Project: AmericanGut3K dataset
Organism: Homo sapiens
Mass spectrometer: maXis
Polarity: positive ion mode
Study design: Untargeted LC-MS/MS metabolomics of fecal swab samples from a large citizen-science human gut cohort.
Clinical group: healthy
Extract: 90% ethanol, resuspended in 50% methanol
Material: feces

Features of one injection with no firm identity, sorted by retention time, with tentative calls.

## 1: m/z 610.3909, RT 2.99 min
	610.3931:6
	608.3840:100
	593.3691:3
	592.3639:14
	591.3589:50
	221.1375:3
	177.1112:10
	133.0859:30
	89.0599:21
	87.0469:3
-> Fragments with one fitting formula: 133.0859 C6H13O3+, 89.0599 C4H9O2+. Often a marker: 133.0859 (polyethylene glycol unit), 89.0599 (polyethylene glycol unit); isomers are possible.

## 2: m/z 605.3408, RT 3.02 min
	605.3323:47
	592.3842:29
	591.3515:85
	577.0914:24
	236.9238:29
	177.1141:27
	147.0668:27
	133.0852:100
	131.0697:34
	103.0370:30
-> Ion formula probably C26H53O15+. A better scan would help confirm this. Much of the strong signal is not assigned to this ion.

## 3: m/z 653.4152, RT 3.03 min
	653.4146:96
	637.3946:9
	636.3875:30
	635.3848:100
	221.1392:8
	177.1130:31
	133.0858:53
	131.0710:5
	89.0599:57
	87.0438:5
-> Fragments with one fitting formula: 89.0599 C4H9O2+, 87.0438 C4H7O2+. Often a marker: 89.0599 (polyethylene glycol unit); isomers are possible.

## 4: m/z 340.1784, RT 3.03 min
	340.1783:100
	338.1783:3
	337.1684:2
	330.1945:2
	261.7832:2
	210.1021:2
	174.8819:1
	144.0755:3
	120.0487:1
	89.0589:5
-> Fragments with one fitting formula: 144.0755 C5H10N3O2+, 89.0589 C4H9O2+. Often a marker: 89.0589 (polyethylene glycol unit); isomers are possible.

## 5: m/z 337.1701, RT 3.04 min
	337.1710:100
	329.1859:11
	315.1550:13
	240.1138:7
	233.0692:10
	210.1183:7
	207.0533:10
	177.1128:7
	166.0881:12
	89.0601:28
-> Fragments with one fitting formula: 89.0601 C4H9O2+. Often a marker: 89.0601 (polyethylene glycol unit); isomers are possible.

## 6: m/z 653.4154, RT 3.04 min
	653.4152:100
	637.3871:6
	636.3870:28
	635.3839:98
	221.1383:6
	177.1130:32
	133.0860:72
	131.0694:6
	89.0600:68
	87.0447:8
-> Fragments with one fitting formula: 133.0860 C6H13O3+, 89.0600 C4H9O2+, 87.0447 C4H7O2+. Often a marker: 133.0860 (polyethylene glycol unit), 89.0600 (polyethylene glycol unit); isomers are possible.

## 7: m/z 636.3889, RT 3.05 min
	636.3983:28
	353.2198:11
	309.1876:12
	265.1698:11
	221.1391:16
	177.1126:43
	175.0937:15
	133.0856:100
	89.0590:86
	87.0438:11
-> Fragments with one fitting formula: 89.0590 C4H9O2+, 87.0438 C4H7O2+. Often a marker: 89.0590 (polyethylene glycol unit); isomers are possible.

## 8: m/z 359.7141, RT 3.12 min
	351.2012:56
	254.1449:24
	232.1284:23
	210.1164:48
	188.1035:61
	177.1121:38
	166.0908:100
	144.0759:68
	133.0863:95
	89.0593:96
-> Fragments with one fitting formula: 144.0759 C5H10N3O2+, 133.0863 C6H13O3+, 89.0593 C4H9O2+. Often a marker: 133.0863 (polyethylene glycol unit), 89.0593 (polyethylene glycol unit); isomers are possible.

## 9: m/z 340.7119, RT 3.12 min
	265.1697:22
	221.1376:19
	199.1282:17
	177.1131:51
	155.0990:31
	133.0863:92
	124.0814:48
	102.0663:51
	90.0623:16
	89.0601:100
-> Fragments with one fitting formula: 133.0863 C6H13O3+, 89.0601 C4H9O2+. Often a marker: 133.0863 (polyethylene glycol unit), 89.0601 (polyethylene glycol unit); isomers are possible.

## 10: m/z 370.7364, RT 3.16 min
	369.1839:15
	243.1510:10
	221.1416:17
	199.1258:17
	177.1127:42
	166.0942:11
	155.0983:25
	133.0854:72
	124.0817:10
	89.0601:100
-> Fragments with one fitting formula: 89.0601 C4H9O2+. Often a marker: 89.0601 (polyethylene glycol unit); isomers are possible.

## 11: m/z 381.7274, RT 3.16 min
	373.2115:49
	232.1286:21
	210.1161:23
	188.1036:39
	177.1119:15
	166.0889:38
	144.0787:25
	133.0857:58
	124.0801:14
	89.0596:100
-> Fragments with one fitting formula: 89.0596 C4H9O2+. Often a marker: 89.0596 (polyethylene glycol unit); isomers are possible.

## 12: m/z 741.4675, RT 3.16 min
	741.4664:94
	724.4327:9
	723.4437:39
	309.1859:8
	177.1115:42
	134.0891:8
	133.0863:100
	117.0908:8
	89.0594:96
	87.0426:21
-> Fragments with one fitting formula: 133.0863 C6H13O3+, 89.0594 C4H9O2+. Often a marker: 133.0863 (polyethylene glycol unit), 89.0594 (polyethylene glycol unit); isomers are possible.

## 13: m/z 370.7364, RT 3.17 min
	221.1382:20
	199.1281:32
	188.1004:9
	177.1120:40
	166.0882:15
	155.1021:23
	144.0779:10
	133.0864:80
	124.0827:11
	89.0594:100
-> Fragments with one fitting formula: 133.0864 C6H13O3+, 89.0594 C4H9O2+. Often a marker: 133.0864 (polyethylene glycol unit), 89.0594 (polyethylene glycol unit); isomers are possible.

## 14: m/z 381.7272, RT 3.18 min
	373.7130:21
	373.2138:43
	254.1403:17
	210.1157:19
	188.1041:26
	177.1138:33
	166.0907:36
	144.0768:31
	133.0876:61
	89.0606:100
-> Fragments with one fitting formula: 89.0606 C4H9O2+. Often a marker: 89.0606 (polyethylene glycol unit); isomers are possible.

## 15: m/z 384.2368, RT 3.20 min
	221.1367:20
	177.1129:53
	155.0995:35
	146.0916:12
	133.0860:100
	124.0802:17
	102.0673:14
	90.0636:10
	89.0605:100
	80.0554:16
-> Ion formula probably C20H34NO6+. A better scan would help confirm this.
